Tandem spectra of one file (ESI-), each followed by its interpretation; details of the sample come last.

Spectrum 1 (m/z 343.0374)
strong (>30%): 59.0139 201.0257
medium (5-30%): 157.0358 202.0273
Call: Small ions: 59.0139 C2H3O2-. Tentative formulas, best first: C14H10F3N2O3S-, score 0.34. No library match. Collision energy 27.5.

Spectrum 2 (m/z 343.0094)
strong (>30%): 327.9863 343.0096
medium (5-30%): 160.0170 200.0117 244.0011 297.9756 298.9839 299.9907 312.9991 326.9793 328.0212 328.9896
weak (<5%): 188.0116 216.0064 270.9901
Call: [M-H]- of C16H8O9; a weak lead is COc1c(O)c(O)c2c(=O)oc3c4c(cc5c(=O)oc1c2c35)OCO4 or something close to it. Class: Tannins. Collision energy 27.5.

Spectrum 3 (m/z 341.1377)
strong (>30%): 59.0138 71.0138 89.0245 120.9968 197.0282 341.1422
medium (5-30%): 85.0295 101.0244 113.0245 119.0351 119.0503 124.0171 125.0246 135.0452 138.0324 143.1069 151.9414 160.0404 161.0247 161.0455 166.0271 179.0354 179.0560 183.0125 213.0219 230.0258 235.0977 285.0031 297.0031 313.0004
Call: Small ions: 161.0455 C6H9O5-, 125.0246 C6H5O3-, 119.0351 C4H7O4-, 113.0245 C5H5O3-, 101.0244 C4H5O3-, 89.0245 C3H5O3-, 85.0295 C4H5O2-, 71.0138 C3H3O2-, 59.0138 C2H3O2-. Often a marker: 113.0245 (hexuronic acid or hexose fragment), 89.0245 (lactate); isomers are possible. No confident formula. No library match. Collision energy 27.5.

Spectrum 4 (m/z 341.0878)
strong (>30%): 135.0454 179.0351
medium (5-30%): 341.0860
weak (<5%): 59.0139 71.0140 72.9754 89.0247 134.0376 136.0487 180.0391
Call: Likely Caffeic acid 3-glucoside, O=C(O)C=Cc1ccc(O)c(OC2OC(CO)C(O)C(O)C2O)c1 or a close isomer (C15H18O9, [M-H]-). Class: Organooxygen compounds. Collision energy 27.5.
Annotated peaks: 59.0139 C2H3O2-; 89.0247 C3H5O3-; 135.0454 C8H7O2-; 179.0351 C9H7O4-; 341.0860 precursor
Structure candidates for C15H18O9 [M-H]-, most likely first: Glucocaffeic acid, O=C(O)C=Cc1ccc(OC2OC(CO)C(O)C(O)C2O)c(O)c1: 10%; Caffeic acid hexoside, O=C(C=Cc1ccc(O)c(O)c1)OC1OC(CO)C(O)C(O)C1O: 10%; Caffeic acid 3-glucoside, O=C(O)C=Cc1ccc(O)c(OC2OC(CO)C(O)C(O)C2O)c1: 6%; something else: 74%

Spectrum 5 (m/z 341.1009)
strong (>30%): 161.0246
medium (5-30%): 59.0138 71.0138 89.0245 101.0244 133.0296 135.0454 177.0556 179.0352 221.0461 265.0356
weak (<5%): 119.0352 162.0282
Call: Ion formula probably C12H22O9P-. The call may need more than this one scan. Collision energy 27.5.
Annotated peaks: 59.0138 C2H3O2-; 71.0138 C3H3O2-; 89.0245 C3H5O3-; 101.0244 C4H5O3-; 133.0296 C8H5O2-; 135.0454 C8H7O2-; 161.0246 C9H5O3-; 177.0556 C10H9O3-; 179.0352 C9H7O4-; 221.0461 C11H9O5-

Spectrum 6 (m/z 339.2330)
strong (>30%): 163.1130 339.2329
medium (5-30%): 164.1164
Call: Likely 2,2`-Methylenebis(6-tert-butyl-p-cresol), Cc1cc(Cc2cc(C)cc(C(C)(C)C)c2O)c(O)c(C(C)(C)C)c1 (C23H32O2, [M-H]-). Collision energy 27.5.
Annotated peaks: 163.1130 C11H15O-; 339.2329 precursor
Structure candidates for C23H32O2 [M-H]-, most likely first: 2,2`-Methylenebis(6-tert-butyl-p-cresol), Cc1cc(Cc2cc(C)cc(C(C)(C)C)c2O)c(O)c(C(C)(C)C)c1: 88%; something else: 12%

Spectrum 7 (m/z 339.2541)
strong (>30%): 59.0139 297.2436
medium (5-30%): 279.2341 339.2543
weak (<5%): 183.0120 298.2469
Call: [M-H]- of C20H36O4; a weak lead is 8-acetyloxyoctadec-9-enoic acid, CCCCCCCCC=CC(CCCCCCC(=O)O)OC(C)=O or something close to it. Class: Fatty Acyls. Collision energy 27.5.
Annotated peaks: 59.0139 C2H3O2-; 279.2341 C18H31O2- (C2H4O2 lost); 297.2436 C18H33O3- (C2H2O lost); 339.2543 precursor
Structure candidates for C20H36O4 [M-H]-, most likely first: 8-acetyloxyoctadec-9-enoic acid, CCCCCCCCC=CC(CCCCCCC(=O)O)OC(C)=O: 18%; 12-acetyloxyoctadec-9-enoic acid, CCCCCCC(CC=CCCCCCCCC(=O)O)OC(C)=O: 14%; 10-acetyloxyoctadec-8-enoic acid, CCCCCCCCC(C=CCCCCCCC(=O)O)OC(C)=O: 9%; 9-acetyloxyoctadec-12-enoic acid, CCCCCC=CCCC(CCCCCCCC(=O)O)OC(C)=O: 6%; 2-acetyloxyoctadec-9-enoic acid, CCCCCCCCC=CCCCCCCC(OC(C)=O)C(=O)O: 6%; something else: 47%

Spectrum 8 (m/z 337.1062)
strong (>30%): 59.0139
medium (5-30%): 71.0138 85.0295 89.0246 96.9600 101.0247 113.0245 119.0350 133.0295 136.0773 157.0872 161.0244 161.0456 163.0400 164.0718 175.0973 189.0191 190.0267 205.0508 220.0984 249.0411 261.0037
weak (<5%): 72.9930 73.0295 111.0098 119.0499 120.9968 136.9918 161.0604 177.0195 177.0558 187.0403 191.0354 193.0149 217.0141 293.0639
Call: Small ions: 161.0456 C6H9O5-, 157.0872 C8H13O3-, 136.0773 C8H10NO-, 119.0350 C4H7O4-, 113.0245 C5H5O3-, 101.0247 C4H5O3-, 89.0246 C3H5O3-, 85.0295 C4H5O2-, 71.0138 C3H3O2-, 59.0139 C2H3O2-. Often a marker: 89.0246 (lactate); isomers are possible. No confident formula. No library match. Collision energy 27.5.

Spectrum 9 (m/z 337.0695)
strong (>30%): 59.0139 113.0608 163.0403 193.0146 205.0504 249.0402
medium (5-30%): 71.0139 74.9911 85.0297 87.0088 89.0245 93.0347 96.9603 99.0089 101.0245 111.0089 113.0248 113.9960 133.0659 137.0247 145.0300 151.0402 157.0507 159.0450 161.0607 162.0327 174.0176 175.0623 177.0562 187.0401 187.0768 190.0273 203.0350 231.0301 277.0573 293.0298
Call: Tentative formulas, best first: C12H18O9P-, score 0.65. If right, neutral C12H19O9P, [M-H]-. Assuming C12H18O9P-: fragments: 249.0402 C12H9O6-, 231.0301 C12H7O5-, 205.0504 C11H9O4-, 203.0350 C11H7O4-, 193.0146 C9H5O5-, 187.0401 C11H7O3-, 177.0562 C10H9O3-, 175.0623 C7H11O5-, 163.0403 C9H7O3-, 161.0607 C10H9O2-, 159.0450 C10H7O2-, 157.0507 C7H9O4-, 151.0402 C8H7O3-, 145.0300 C9H5O2-, 137.0247 C7H5O3-, 133.0659 C9H9O-, 113.0608 C6H9O2-, 113.0248 C5H5O3-, 111.0089 C5H3O3-, 101.0245 C4H5O3-, 99.0089 C4H3O3-, 93.0347 C6H5O-, 89.0245 C3H5O3-, 87.0088 C3H3O3-, 85.0297 C4H5O2-, 71.0139 C3H3O2-, 59.0139 C2H3O2-. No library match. Collision energy 27.5.

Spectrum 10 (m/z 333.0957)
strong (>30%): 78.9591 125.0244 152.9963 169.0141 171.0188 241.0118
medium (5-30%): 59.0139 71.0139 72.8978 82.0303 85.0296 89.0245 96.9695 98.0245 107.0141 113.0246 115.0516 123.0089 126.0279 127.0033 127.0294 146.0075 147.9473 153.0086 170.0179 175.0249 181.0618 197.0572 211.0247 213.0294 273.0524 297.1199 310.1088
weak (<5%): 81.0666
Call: Ion formula probably C10H22O10P-. Collision energy 27.5.
Annotated peaks: 59.0139 C2H3O2-; 71.0139 C3H3O2-; 78.9591 O3P-; 85.0296 C4H5O2-; 89.0245 C3H5O3-; 96.9695 H2O4P-; 113.0246 C5H5O3-; 125.0244 C6H5O3-; 127.0033 C5H3O4-; 152.9963 C3H6O5P-; 169.0141 C7H5O5-; 175.0249 C6H7O6-; 211.0247 C9H7O6-

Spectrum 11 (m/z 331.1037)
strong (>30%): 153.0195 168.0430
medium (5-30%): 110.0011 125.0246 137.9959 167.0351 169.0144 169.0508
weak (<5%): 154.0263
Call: [M-H]- of C14H20O9; a weak lead is Koaburaside, COc1cc(OC2OC(CO)C(O)C(O)C2O)cc(OC)c1O or something close to it. Class: Organooxygen compounds. Collision energy 27.5.
Annotated peaks: 125.0246 C6H5O3-; 153.0195 C7H5O4-; 167.0351 C8H7O4-; 168.0430 C8H8O4-•; 169.0144 C7H5O5-; 169.0508 C8H9O4-
Structure candidates for C14H20O9 [M-H]-, most likely first: Koaburaside, COc1cc(OC2OC(CO)C(O)C(O)C2O)cc(OC)c1O: 41%; Leonuriside A, COc1cc(O)cc(OC)c1OC1OC(CO)C(O)C(O)C1O: 7%; something else: 52%

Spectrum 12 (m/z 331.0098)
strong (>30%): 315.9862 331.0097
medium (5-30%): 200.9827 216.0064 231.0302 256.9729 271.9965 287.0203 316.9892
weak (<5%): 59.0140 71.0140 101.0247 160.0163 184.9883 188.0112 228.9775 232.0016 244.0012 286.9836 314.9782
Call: Ion formula probably C15H7O9-. Collision energy 27.5.
Annotated peaks: 231.0302 C12H7O5- (C3O4 lost); 331.0097 precursor

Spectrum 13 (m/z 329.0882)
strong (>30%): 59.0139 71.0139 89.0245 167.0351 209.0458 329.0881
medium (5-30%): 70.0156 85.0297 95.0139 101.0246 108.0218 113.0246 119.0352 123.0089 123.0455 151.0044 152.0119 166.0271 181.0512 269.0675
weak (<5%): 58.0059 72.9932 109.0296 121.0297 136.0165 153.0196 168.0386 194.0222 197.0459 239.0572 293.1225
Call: [M-H]- of C14H18O9; a weak lead is COc1cc(C(=O)OCC2OC(O)C(O)C(O)C2O)ccc1O or something close to it. Collision energy 27.5.
Annotated peaks: 59.0139 C2H3O2-; 71.0139 C3H3O2-; 85.0297 C4H5O2-; 89.0245 C3H5O3-; 95.0139 C5H3O2-; 101.0246 C4H5O3-; 113.0246 C5H5O3-; 119.0352 C4H7O4-; 123.0455 C7H7O2-; 152.0119 C7H4O4-•; 167.0351 C8H7O4-; 181.0512 C9H9O4-; 197.0459 C9H9O5-; 209.0458 C10H9O5-; 269.0675 C12H13O7- (C2H4O2 lost); 329.0881 precursor
Structure candidates for C14H18O9 [M-H]-, most likely first: COc1cc(C(=O)OCC2OC(O)C(O)C(O)C2O)ccc1O: 32%; something else: 68%

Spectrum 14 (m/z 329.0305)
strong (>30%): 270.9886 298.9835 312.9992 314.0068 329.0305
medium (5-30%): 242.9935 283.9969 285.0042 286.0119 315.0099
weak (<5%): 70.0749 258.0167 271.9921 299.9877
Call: [M-H]- of C16H10O8; a weak lead is 3,4'-Di-O-methylellagic acid, COc1cc2c(=O)oc3c(OC)c(O)cc4c(=O)oc(c1O)c2c34 or something close to it. Collision energy 27.5.
Structure candidates for C16H10O8 [M-H]-, most likely first: COc1c(O)cc2c(=O)oc3c(OC)c(O)cc4c(=O)oc1c2c34: 8%; 3,4'-Di-O-methylellagic acid, COc1cc2c(=O)oc3c(OC)c(O)cc4c(=O)oc(c1O)c2c34: 7%; 2,3-Di-O-methylellagic acid, COc1cc2c(=O)oc3c(O)c(O)cc4c(=O)oc(c1OC)c2c34: 6%; 4,4'-Di-O-methylellagic acid, COc1cc2c(=O)oc3c(O)c(OC)cc4c(=O)oc(c1O)c2c34: 3%; something else: 76%

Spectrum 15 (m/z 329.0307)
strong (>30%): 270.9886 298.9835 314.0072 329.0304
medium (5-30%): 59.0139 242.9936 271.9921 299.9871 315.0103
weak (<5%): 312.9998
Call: [M-H]- of C16H10O8; a weak lead is 3,4'-Di-O-methylellagic acid, COc1cc2c(=O)oc3c(OC)c(O)cc4c(=O)oc(c1O)c2c34 or something close to it. Collision energy 27.5.
Structure candidates for C16H10O8 [M-H]-, most likely first: COc1c(O)cc2c(=O)oc3c(OC)c(O)cc4c(=O)oc1c2c34: 8%; 3,4'-Di-O-methylellagic acid, COc1cc2c(=O)oc3c(OC)c(O)cc4c(=O)oc(c1O)c2c34: 7%; 2,3-Di-O-methylellagic acid, COc1cc2c(=O)oc3c(O)c(O)cc4c(=O)oc(c1OC)c2c34: 6%; 4,4'-Di-O-methylellagic acid, COc1cc2c(=O)oc3c(O)c(OC)cc4c(=O)oc(c1O)c2c34: 3%; something else: 76%

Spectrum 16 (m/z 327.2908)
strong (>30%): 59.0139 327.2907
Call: Tentatively the lipid FA 20:0;O (C20H40O3, [M-H]-). Collision energy 27.5.
Annotated peaks: 59.0139 C2H3O2-; 327.2907 precursor

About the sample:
Source given for the study: Punica granatum
MS platform: Q Exactive
Title: Reference metabolome of Punica granatum, several tissues, redundant spectra removed
